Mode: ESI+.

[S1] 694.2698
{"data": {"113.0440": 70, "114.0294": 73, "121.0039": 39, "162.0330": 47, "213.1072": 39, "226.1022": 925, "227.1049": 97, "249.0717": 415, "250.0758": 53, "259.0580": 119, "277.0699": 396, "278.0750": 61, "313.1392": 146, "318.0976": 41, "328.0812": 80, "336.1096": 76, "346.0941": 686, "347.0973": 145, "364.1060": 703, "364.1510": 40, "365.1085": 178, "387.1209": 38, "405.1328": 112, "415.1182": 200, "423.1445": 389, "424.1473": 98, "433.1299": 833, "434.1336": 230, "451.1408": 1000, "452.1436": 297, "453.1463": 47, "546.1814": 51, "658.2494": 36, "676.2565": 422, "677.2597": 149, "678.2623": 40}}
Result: Precursor loses H2O to 676.2565. No formula scored well. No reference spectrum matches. RT 175 s.

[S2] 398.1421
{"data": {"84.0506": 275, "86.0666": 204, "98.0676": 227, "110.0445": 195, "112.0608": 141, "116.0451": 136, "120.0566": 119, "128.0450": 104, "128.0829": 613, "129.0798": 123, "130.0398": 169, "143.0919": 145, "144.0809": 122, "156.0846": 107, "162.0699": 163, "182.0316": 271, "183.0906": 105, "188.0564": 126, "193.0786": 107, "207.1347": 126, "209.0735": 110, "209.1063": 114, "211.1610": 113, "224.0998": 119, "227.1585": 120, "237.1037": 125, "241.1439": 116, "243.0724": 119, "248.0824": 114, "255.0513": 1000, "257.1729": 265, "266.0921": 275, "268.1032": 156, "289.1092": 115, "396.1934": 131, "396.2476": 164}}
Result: Fragments with one fitting formula: 144.0809 C10H10N+, 143.0919 C5H11N4O+, 130.0398 C7H4N3+. No formula scored well. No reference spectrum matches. RT 186 s.

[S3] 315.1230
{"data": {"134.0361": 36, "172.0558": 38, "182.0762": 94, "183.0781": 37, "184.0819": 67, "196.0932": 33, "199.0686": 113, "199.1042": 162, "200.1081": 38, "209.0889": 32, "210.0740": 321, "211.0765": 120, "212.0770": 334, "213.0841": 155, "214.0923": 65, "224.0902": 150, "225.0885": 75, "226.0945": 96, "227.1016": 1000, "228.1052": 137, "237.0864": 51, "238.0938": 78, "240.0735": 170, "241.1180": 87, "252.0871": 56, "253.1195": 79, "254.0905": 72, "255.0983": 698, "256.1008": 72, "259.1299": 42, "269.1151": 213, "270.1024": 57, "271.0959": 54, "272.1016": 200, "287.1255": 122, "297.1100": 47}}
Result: Ion formula probably C18H19O5+. A better scan would help confirm this. Some main peaks are unassigned, so the spectrum may be mixed. RT 199 s.

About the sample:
Organism or sample type: Amycolatopsis sp. AA4
MS platform: impact HD
Sample metadata: extract: 50% methanol in water; strain: AA4; genome: CP024894; method: C18 reversed phase, positive ESI, Q-TOF (impact HD); medium: ISP2 agar; time: 4 days
Project: Amycolatopsis sp AA4 - small dataset
Keywords: Amycolatopsis, Actinobacteria
Repository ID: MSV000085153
